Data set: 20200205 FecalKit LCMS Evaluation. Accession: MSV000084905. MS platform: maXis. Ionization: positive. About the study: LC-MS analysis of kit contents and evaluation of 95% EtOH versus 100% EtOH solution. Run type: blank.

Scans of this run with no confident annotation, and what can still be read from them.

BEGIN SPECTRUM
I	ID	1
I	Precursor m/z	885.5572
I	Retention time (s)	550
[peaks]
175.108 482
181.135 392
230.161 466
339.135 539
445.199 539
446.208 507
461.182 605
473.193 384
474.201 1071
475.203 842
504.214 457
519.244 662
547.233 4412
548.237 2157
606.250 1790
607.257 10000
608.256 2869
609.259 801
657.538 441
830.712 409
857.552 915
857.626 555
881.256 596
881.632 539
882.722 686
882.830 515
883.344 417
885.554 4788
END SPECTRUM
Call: Likely formula C55H72N4O6 ([M+H]+, ion C55H73N4O6+). Class: Tetrapyrroles and derivatives.
Fragment ions: 175.108 C7H15N2O3+; 339.135 C19H19N2O4+; 446.208 C26H28N3O4+; 461.182 C25H25N4O5+; 474.201 C27H28N3O5+; 475.203 C31H27N2O3+; 504.214 C28H30N3O6+; 547.233 C33H31N4O4+; 606.250 C35H34N4O6+•; 607.257 C35H35N4O6+; 885.554 C55H73N4O6+ precursor
Ranked candidates for C55H72N4O6 [M+H]+: 0.30 C=CC1=C(C)C2=NC1=CC1=NC(=C(CC)C1=CO)C=c1[nH]c3c(c1C)C(=O)C(C(=O)OC)C=3C1=NC(=C2)C(C)C1CCC(=O)OCC=C(C)CCCC(C)CCCC(C)CCCC(C)C; 0.07 C=CC1=C(C)C2=NC1=CC1=NC(=CC3=NC4=C(C5=NC(=C2)C(C)C5CCC(=O)OCC=C(C)CCCC(C)CCCC(C)CCCC(C)C)C(O)(C(=O)OC)C(=O)C4=C3C)C(CC)=C1C; 0.04 C=CC1=C2C=C3N=C(C=c4[nH]c5c(c4C)C(=O)C(C(=O)OC)C=5C4=NC(=CC(=N2)C1=CO)C(C)C4CCC(=O)OCC=C(C)CCCC(C)CCCC(C)CCCC(C)C)C(CC)=C3C; 0.59 none of these

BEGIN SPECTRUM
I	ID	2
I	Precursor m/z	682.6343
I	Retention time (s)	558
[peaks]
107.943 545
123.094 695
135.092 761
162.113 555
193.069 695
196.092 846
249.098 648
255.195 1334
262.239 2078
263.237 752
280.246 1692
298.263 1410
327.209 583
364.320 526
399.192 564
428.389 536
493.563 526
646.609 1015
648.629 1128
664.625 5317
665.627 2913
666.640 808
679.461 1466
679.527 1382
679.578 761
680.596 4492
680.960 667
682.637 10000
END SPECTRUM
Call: Precursor loses 2 H2O to 646.609. Small ions: 162.113 C7H16NO3+, 135.092 C8H11N2+. No formula scored well. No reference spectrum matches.

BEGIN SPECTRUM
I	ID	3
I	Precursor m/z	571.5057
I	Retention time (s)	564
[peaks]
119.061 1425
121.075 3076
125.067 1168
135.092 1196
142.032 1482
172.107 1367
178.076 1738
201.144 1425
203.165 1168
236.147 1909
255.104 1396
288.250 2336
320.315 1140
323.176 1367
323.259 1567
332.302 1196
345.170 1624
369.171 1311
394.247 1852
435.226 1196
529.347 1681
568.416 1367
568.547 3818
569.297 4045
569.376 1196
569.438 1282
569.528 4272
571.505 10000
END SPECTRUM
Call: Small ions: 172.107 C7H14N3O2+, 135.092 C8H11N2+. No formula scored well. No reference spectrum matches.

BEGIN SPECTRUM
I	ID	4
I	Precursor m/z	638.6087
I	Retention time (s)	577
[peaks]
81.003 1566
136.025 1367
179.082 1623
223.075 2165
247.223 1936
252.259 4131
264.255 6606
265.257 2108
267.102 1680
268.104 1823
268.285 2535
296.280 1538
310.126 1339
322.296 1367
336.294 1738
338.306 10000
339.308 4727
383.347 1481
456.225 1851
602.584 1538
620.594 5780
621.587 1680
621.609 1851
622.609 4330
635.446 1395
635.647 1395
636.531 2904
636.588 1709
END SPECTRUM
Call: Precursor loses H2O to 620.594, 2 H2O to 602.584. No formula scored well. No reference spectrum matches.

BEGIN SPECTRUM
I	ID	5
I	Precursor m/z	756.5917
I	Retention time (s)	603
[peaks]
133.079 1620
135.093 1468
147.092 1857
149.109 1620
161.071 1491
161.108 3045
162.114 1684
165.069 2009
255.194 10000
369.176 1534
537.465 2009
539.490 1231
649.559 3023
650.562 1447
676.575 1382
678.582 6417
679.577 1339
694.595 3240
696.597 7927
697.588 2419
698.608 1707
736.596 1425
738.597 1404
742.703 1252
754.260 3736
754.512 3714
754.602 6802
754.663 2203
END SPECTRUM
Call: Small ions: 161.108 C10H13N2+, 147.092 C9H11N2+. No formula scored well. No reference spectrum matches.

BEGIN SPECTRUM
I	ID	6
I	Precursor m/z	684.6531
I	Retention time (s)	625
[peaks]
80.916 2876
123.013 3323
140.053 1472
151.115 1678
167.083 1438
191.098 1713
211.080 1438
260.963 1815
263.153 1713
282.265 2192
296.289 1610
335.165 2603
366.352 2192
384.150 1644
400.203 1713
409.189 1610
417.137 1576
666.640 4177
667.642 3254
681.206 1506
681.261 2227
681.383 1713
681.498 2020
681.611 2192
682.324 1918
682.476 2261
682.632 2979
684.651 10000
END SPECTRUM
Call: Tentatively the lipid Cer 42:0;O4 (C42H85NO5, [M+H]+).
